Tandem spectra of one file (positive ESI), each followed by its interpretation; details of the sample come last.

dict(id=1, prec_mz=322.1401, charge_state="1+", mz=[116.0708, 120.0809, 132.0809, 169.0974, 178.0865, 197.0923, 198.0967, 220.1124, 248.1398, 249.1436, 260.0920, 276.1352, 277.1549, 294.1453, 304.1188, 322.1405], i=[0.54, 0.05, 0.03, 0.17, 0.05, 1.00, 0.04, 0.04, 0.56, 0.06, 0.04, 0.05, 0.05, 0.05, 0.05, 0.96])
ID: Likely formula C15H19N3O5 ([M+H]+, ion C15H20N3O5+). Eluted at 3.5 min.
Peaks:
- 322.1405: precursor
- 294.1453: C14H20N3O4+ loss of CO
- 276.1352: C14H18N3O3+ loss of CH2O2
- 248.1398: C13H18N3O2+ loss of C2H2O3
- 197.0923: C9H13N2O3+ loss of C6H7NO2
- 178.0865: C10H12NO2+ loss of C5H8N2O3
- 169.0974: C8H13N2O2+ loss of C7H7NO3
- 120.0809: C8H10N+
- 116.0708: C5H10NO2+

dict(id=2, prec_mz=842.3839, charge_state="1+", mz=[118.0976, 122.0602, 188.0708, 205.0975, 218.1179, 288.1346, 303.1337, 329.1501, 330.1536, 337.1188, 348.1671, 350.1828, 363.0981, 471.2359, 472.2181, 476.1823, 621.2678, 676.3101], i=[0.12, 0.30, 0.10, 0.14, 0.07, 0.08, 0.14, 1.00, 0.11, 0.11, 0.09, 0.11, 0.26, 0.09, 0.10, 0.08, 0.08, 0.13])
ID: Small ions: 122.0602 C7H8NO+, 118.0976 C4H12N3O+. Eluted at 3.6 min.

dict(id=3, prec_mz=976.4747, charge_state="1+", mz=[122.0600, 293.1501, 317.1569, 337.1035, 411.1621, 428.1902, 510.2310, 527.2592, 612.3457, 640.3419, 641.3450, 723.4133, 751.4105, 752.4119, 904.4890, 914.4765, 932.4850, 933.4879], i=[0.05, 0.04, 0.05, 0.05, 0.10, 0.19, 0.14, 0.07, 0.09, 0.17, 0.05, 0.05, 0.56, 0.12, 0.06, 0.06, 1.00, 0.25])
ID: Neutral losses: CO2 to 932.4850. Small ions: 122.0600 C7H8NO+. Eluted at 3.6 min.

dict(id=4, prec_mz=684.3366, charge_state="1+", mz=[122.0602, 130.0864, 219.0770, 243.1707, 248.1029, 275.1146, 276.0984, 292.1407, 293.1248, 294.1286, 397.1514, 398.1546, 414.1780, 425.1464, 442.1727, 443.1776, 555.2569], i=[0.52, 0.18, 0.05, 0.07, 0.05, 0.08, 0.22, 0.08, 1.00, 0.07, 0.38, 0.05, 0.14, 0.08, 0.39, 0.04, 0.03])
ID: Small ions: 130.0864 C6H12NO2+, 122.0602 C7H8NO+. Eluted at 3.6 min.

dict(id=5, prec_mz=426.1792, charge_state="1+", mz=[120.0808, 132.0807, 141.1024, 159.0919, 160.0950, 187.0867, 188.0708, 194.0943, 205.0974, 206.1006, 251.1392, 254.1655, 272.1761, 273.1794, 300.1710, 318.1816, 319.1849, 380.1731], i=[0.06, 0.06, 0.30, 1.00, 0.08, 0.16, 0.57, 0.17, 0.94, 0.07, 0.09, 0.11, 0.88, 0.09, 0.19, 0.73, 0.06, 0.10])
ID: Tentatively CCOP(=O)(O)NC(CC(C)C)C(=O)NC(Cc1c[nH]c2ccccc12)C(=O)O or a related isomer (C19H28N3O6P, [M+H]+). Class: Carboxylic acids and derivatives. Eluted at 3.6 min.
Ranked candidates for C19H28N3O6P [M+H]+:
- 0.35 CCOP(=O)(O)NC(CC(C)C)C(=O)NC(Cc1c[nH]c2ccccc12)C(=O)O
- 0.65 not listed
Peaks:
- 380.1731: C18H27N3O4P+ loss of CH2O2
- 318.1816: C17H24N3O3+ loss of C2H5O3P
- 300.1710: C17H22N3O2+ loss of C2H7O4P
- 272.1761: C16H22N3O+ loss of C3H7O5P
- 254.1655: C16H20N3+ loss of C3H9O6P
- 251.1392: C13H19N2O3+ loss of C6H10NO3P
- 205.0974: C11H13N2O2+
- 194.0943: C7H17NO3P+
- 188.0708: C11H10NO2+
- 187.0867: C11H11N2O+
- 159.0919: C10H11N2+
- 141.1024: C7H13N2O+
- 132.0807: C9H10N+
- 120.0808: C8H10N+

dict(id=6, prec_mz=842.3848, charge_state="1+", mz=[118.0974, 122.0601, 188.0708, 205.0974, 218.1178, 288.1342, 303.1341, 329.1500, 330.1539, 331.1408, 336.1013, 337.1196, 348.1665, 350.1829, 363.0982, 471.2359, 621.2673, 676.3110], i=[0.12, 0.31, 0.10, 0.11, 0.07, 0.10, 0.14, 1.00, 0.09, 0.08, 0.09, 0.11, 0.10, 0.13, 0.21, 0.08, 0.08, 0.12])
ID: Small ions: 122.0601 C7H8NO+, 118.0974 C4H12N3O+. Eluted at 3.7 min.

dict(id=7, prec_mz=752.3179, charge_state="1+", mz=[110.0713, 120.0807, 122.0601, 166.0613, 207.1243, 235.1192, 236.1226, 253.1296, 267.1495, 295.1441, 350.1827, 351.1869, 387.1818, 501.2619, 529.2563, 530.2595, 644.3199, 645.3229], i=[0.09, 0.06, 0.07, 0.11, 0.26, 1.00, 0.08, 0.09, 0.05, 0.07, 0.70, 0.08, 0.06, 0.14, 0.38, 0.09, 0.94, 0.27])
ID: Small ions: 122.0601 C7H8NO+, 120.0807 C8H10N+, 110.0713 C5H8N3+. Eluted at 3.7 min.

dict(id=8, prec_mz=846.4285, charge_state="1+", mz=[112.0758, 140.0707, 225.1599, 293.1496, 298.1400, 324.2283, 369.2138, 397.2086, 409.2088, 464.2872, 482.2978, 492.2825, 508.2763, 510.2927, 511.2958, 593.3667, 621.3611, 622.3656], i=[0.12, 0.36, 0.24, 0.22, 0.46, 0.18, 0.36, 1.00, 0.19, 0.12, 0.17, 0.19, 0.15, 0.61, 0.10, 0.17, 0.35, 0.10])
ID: Small ions: 140.0707 C7H10NO2+, 112.0758 C6H10NO+. Eluted at 3.7 min.

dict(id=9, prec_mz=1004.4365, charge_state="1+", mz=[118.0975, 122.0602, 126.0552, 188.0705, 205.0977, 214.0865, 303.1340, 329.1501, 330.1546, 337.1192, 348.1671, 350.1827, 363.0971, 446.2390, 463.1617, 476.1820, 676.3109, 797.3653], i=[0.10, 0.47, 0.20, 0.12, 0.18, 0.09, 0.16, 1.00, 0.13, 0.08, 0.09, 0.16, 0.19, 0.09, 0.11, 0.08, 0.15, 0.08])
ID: Small ions: 126.0552 C6H8NO2+, 122.0602 C7H8NO+, 118.0975 C4H12N3O+. Eluted at 3.9 min.

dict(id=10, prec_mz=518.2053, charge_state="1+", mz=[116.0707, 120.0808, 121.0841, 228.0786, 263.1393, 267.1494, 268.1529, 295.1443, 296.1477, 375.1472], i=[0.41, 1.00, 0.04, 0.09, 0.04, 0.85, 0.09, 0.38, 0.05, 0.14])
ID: Likely formula C25H32N3O7P ([M+H]+, ion C25H33N3O7P+). Class: Carboxylic acids and derivatives. Eluted at 3.9 min.
Peaks:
- 375.1472: C19H24N2O4P+ loss of C6H9NO3
- 295.1443: C18H19N2O2+
- 267.1494: C17H19N2O+
- 263.1393: C14H19N2O3+
- 228.0786: C10H15NO3P+
- 120.0808: C8H10N+
- 116.0707: C5H10NO2+

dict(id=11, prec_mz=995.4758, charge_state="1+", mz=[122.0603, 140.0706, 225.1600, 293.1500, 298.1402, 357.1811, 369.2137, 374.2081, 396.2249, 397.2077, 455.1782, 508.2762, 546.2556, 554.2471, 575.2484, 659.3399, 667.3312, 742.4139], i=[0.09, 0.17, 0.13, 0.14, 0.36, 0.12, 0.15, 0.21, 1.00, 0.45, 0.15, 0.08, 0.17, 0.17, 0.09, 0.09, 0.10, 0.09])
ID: Small ions: 140.0706 C7H10NO2+, 122.0603 C7H8NO+. Eluted at 4.0 min.

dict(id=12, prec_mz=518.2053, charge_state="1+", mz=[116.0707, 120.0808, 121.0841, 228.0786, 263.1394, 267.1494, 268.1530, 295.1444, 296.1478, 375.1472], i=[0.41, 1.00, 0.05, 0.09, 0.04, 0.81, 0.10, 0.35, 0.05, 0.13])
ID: Likely formula C25H32N3O7P ([M+H]+, ion C25H33N3O7P+). Class: Carboxylic acids and derivatives. Eluted at 4.1 min.
Peaks:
- 375.1472: C19H24N2O4P+ loss of C6H9NO3
- 295.1444: C18H19N2O2+
- 267.1494: C17H19N2O+
- 228.0786: C10H15NO3P+
- 120.0808: C8H10N+
- 116.0707: C5H10NO2+

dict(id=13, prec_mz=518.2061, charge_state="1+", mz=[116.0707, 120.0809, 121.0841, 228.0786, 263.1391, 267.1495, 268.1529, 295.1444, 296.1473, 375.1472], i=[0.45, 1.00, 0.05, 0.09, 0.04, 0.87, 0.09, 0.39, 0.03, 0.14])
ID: Likely formula C25H32N3O7P ([M+H]+, ion C25H33N3O7P+). Class: Carboxylic acids and derivatives. Eluted at 4.2 min.
Peaks:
- 375.1472: C19H24N2O4P+ loss of C6H9NO3
- 295.1444: C18H19N2O2+
- 267.1495: C17H19N2O+
- 263.1391: C14H19N2O3+
- 228.0786: C10H15NO3P+
- 120.0809: C8H10N+
- 116.0707: C5H10NO2+

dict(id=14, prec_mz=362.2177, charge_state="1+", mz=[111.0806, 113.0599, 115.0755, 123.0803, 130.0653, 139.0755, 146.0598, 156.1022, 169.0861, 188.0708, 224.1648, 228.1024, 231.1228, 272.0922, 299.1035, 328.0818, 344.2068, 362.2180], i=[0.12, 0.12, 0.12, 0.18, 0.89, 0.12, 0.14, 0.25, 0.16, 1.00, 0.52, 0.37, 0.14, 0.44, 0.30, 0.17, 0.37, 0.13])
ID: Likely formula C17H31NO7 ([M+H]+, ion C17H32NO7+). Eluted at 4.4 min.
Peaks:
- 362.2180: precursor
- 344.2068: C17H30NO6+ loss of H2O
- 231.1228: C11H19O5+ loss of C6H13NO2
- 224.1648: C13H22NO2+ loss of C4H10O5
- 188.0708: C11H10NO2+ loss of C6H22O5
- 169.0861: C9H13O3+ loss of C8H19NO4
- 156.1022: C8H14NO2+
- 146.0598: C9H8NO+
- 139.0755: C8H11O2+
- 130.0653: C9H8N+
- 123.0803: C8H11O+
- 115.0755: C6H11O2+
- 113.0599: C6H9O2+
- 111.0806: C7H11O+

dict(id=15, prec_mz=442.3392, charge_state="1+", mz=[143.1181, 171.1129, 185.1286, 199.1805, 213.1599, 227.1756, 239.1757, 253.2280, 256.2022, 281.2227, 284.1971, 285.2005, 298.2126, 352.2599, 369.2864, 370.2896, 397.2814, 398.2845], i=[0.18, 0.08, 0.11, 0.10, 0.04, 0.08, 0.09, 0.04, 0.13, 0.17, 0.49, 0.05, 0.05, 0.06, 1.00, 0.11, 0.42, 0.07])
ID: Neutral losses: C2H7N to 397.2814. Small ions: 171.1129 C8H15N2O2+, 143.1181 C7H15N2O+. Ranked ion formulas (unconfirmed): C22H44N5O4+ 0.27. Eluted at 4.6 min.

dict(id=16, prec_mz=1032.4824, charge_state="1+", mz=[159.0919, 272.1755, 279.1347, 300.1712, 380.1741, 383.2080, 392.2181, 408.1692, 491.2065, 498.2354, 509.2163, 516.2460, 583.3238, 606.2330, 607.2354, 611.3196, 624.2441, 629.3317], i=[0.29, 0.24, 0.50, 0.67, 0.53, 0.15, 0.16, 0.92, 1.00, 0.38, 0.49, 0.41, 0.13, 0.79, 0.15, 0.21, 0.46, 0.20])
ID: Small ions: 159.0919 C10H11N2+. Commonly read as 159.0919 (tryptophan immonium), though other structures fit. Eluted at 4.7 min.

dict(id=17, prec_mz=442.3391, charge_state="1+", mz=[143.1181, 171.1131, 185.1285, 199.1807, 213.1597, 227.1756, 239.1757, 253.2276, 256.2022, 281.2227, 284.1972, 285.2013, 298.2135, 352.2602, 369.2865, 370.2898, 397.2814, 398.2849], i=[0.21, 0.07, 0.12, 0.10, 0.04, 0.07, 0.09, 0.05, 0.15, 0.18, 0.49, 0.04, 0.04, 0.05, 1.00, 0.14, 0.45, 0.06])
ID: Neutral losses: C2H7N to 397.2814. Small ions: 171.1131 C8H15N2O2+, 143.1181 C7H15N2O+. Ranked ion formulas (unconfirmed): C22H44N5O4+ 0.29. Eluted at 4.7 min.

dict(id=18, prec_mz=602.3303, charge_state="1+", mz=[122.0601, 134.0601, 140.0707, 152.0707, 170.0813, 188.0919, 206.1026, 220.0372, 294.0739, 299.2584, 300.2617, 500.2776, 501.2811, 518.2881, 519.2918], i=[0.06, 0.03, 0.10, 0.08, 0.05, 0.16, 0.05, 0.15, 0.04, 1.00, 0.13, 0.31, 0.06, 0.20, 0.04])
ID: Small ions: 152.0707 C8H10NO2+, 140.0707 C7H10NO2+, 122.0601 C7H8NO+. Ranked ion formulas (unconfirmed): C26H53NO12P+ 0.43; C31H49NNaO9+ 0.19. Eluted at 6.8 min.

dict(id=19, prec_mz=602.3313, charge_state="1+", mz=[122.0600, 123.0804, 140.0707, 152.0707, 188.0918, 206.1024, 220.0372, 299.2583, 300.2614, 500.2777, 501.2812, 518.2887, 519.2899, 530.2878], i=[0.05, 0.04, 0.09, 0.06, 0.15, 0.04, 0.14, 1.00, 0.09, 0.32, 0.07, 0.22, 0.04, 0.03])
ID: Small ions: 152.0707 C8H10NO2+, 140.0707 C7H10NO2+, 122.0600 C7H8NO+. Eluted at 6.9 min.

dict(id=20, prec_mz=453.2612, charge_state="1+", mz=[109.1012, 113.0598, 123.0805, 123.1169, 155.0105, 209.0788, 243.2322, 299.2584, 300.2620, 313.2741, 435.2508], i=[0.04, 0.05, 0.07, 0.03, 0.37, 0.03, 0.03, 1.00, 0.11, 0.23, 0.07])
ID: Probably LPG 15:0, C21H43O9P, as [M+H-H2O]+. Eluted at 7.2 min.
Peaks:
- 435.2508: C21H40O7P+ loss of H2O
- 313.2741: C19H37O3+ loss of C2H5O5P
- 299.2584: C18H35O3+ loss of C3H7O5P
- 155.0105: C3H8O5P+
- 123.0805: C8H11O+
- 113.0598: C6H9O2+

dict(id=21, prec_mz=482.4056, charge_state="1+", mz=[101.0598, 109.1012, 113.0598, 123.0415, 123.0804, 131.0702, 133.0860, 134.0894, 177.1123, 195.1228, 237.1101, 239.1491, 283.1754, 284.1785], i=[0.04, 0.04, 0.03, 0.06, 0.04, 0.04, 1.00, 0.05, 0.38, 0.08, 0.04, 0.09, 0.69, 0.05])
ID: Likely formula C25H52O7 ([M+NH4]+, ion C25H56NO7+). Class: Organooxygen compounds. Eluted at 8.1 min.
Ranked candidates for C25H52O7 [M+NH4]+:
- 0.24 CCCCCCCCCCCCCOCCOCCOCCOCCOCCOCCO
- 0.08 CCCCCCCCCCCC(C)OCCOCCOCCOCCOCCOCCO (in silico)
- 0.68 not listed
Peaks:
- 283.1754: C12H27O7+ loss of C13H29N
- 239.1491: C10H23O6+
- 195.1228: C8H19O5+
- 123.0804: C8H11O+
- 109.1012: C8H13+

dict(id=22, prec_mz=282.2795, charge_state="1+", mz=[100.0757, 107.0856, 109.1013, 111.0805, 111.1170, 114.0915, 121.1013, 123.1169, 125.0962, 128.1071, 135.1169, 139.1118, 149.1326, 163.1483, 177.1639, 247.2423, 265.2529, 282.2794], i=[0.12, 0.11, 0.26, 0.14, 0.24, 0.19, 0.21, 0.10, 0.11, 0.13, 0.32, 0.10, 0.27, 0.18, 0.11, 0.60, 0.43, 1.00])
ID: Tentatively the lipid FA 18:1 amide (C18H35NO, [M+H]+). Eluted at 8.2 min.
Peaks:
- 282.2794: precursor
- 265.2529: C18H33O+ loss of NH3
- 247.2423: C18H31+ loss of H2O + NH3
- 149.1326: C11H17+ loss of C7H19NO
- 139.1118: C9H15O+ loss of C9H21N
- 135.1169: C10H15+ loss of C8H21NO
- 128.1071: C7H14NO+ loss of C11H22
- 125.0962: C8H13O+ loss of C10H23N
- 123.1169: C9H15+ loss of C9H21NO
- 121.1013: C9H13+ loss of C9H23NO
- 114.0915: C6H12NO+ loss of C12H24
- 111.1170: C8H15+ loss of C10H21NO
- 111.0805: C7H11O+ loss of C11H25N
- 109.1013: C8H13+ loss of C10H23NO
- 107.0856: C8H11+ loss of C10H25NO
- 100.0757: C5H10NO+ loss of C13H26

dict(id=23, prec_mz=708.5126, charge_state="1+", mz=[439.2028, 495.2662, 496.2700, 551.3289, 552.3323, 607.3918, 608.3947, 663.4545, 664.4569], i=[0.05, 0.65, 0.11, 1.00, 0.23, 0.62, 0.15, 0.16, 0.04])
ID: Neutral losses: C2H7N to 663.4545. Ranked ion formulas (unconfirmed): C44H71NO4P+ 0.09. Eluted at 8.6 min.

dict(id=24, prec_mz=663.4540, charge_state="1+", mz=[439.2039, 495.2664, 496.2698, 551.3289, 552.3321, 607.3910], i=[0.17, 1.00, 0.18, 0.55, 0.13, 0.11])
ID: [M+H]+ of C42H63O4P, probably Tris(2,4-di-tert-butylphenyl)phosphate, CC(C)(C)c1ccc(OP(=O)(Oc2ccc(C(C)(C)C)cc2C(C)(C)C)Oc2ccc(C(C)(C)C)cc2C(C)(C)C)c(C(C)(C)C)c1. Class: Organic phosphoric acids and derivatives. Eluted at 8.6 min.
Ranked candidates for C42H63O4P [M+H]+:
- 0.83 Tris(2,4-di-tert-butylphenyl)phosphate, CC(C)(C)c1ccc(OP(=O)(Oc2ccc(C(C)(C)C)cc2C(C)(C)C)Oc2ccc(C(C)(C)C)cc2C(C)(C)C)c(C(C)(C)C)c1
- 0.17 not listed
Peaks:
- 607.3910: C38H56O4P+ loss of C4H8
- 551.3289: C34H48O4P+ loss of C8H16
- 495.2664: C30H40O4P+ loss of C12H24
- 439.2039: C26H32O4P+

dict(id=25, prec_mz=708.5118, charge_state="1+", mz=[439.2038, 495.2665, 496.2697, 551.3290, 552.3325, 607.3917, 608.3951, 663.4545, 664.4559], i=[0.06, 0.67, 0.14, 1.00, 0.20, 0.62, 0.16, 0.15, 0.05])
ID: Neutral losses: C2H7N to 663.4545. Ranked ion formulas (unconfirmed): C44H71NO4P+ 0.16. Eluted at 8.6 min.

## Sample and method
Organism or sample type: Tumebacillus sp. BK434
Acquired on: Q Exactive
Study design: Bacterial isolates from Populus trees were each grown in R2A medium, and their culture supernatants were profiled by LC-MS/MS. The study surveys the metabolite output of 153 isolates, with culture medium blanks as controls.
Run details: method: C18 reverse phase, positive mode, Q Exactive; medium: R2A; strain: Tumebacillus sp. BK434; material: culture supernatant; extract: methanol-water (1:1)
Study: Populus trees 153 microbial isolates
